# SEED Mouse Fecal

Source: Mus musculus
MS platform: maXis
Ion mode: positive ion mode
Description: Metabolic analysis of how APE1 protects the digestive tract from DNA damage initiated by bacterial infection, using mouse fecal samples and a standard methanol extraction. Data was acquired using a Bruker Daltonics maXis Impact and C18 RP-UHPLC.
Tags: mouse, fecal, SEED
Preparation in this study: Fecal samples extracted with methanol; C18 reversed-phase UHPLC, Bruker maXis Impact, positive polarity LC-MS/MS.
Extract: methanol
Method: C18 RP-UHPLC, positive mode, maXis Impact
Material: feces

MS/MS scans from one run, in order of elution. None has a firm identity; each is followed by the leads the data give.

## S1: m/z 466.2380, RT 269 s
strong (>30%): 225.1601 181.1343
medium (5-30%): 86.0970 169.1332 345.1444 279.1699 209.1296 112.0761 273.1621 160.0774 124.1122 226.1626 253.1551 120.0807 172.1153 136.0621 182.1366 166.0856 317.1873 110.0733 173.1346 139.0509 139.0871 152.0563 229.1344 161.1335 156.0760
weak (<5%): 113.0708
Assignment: Likely formula C23H35N3O5S ([M+H]+, ion C23H36N3O5S+). Confidence 0.88.
Peak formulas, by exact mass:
  86.0970: C5H12N+
  112.0761: C6H10NO+
  113.0708: C5H9N2O+
  120.0807: C8H10N+
  124.1122: C8H14N+
  139.0509: C6H7N2O2+
  139.0871: C7H11N2O+
  152.0563: C4H10NO5+
  156.0760: C6H10N3O2+
  161.1335: C12H17+
  166.0856: C9H12NO2+
  169.1332: C9H17N2O+
  172.1153: C9H18NS+
  181.1343: C10H17N2O+
  209.1296: C11H17N2O2+
  225.1601: C12H21N2O2+
  229.1344: C14H17N2O+
  253.1551: C13H21N2O3+
  279.1699: C15H23N2O3+
  317.1873: C18H25N2O3+
  345.1444: C18H21N2O5+

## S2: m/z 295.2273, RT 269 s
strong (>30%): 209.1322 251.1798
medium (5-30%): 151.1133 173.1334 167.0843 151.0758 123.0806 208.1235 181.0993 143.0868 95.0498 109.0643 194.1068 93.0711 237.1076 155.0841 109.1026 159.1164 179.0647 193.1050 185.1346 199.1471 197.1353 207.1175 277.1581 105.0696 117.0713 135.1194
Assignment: Ion formula C18H31O3+; adduct and structure open. A better scan would help confirm this. Some main peaks are unassigned, so the spectrum may be mixed.

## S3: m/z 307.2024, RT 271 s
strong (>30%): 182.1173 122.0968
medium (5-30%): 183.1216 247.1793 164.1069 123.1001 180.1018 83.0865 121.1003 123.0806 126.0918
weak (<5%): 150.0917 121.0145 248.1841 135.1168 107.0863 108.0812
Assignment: Best ion formula, uncertain: C17H27N2O3+. Confidence 0.51.
Peak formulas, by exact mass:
  83.0865: C6H11+
  122.0968: C8H12N+
  123.0806: C8H11O+
  126.0918: C7H12NO+
  150.0917: C9H12NO+
  164.1069: C10H14NO+
  180.1018: C10H14NO2+
  182.1173: C10H16NO2+

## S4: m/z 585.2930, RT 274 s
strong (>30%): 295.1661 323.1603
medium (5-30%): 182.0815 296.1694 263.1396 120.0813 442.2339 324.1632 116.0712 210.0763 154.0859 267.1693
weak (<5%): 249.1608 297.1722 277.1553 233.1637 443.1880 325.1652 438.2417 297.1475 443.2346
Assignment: Likely formula C30H40N4O8 ([M+H]+, ion C30H41N4O8+). Confidence 0.74.
Peak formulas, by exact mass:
  116.0712: C5H10NO2+
  120.0813: C8H10N+
  154.0859: C8H12NO2+
  182.0815: C9H12NO3+
  210.0763: C10H12NO4+
  249.1608: C14H21N2O2+
  263.1396: C14H19N2O3+
  267.1693: C14H23N2O3+
  295.1661: C15H23N2O4+
  323.1603: C16H23N2O5+
  442.2339: C24H32N3O5+

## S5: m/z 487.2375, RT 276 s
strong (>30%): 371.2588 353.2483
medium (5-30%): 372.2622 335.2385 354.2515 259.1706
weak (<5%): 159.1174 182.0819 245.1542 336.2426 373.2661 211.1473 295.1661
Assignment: Best ion formula, uncertain: C24H39O8S+. A better scan would help confirm this.

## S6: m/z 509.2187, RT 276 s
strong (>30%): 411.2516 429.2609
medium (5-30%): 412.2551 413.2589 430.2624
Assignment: Best ion formula, uncertain: C24H38NaO8S+. Another ion of the same compound would help confirm this. Confidence 0.76.
Peak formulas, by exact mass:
  411.2516: C24H36NaO4+ (loss of H2O4S)
  429.2609: C24H38NaO5+ (loss of SO3)

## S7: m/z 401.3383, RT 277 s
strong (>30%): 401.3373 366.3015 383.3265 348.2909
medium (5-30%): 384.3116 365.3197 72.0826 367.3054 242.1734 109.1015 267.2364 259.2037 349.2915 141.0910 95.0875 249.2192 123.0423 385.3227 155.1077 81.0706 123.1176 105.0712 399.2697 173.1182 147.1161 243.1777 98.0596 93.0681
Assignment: Likely formula C22H44N2O4 ([M+H]+, ion C22H45N2O4+). A better scan would help confirm this. Confidence 0.90.
Peak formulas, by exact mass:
  81.0706: C6H9+
  98.0596: C5H8NO+
  109.1015: C8H13+
  123.1176: C9H15+
  141.0910: C8H13O2+
  147.1161: C11H15+
  155.1077: C9H15O2+
  173.1182: C9H17O3+
  348.2909: C22H38NO2+ (loss of 2 H2O + NH3)
  366.3015: C22H40NO3+ (loss of H2O + NH3)
  383.3265: C22H43N2O3+ (loss of H2O)
  384.3116: C22H42NO4+ (loss of NH3)
  401.3373: precursor

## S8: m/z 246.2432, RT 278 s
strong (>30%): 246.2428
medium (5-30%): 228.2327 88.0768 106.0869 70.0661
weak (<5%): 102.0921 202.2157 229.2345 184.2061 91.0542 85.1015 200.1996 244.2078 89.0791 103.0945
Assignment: Ion formula C14H32NO2+; adduct and structure open. A better scan would help confirm this. Confidence 0.98.
Peak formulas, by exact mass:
  85.1015: C6H13+
  184.2061: C12H26N+ (loss of C2H6O2)
  228.2327: C14H30NO+ (loss of H2O)
  246.2428: precursor
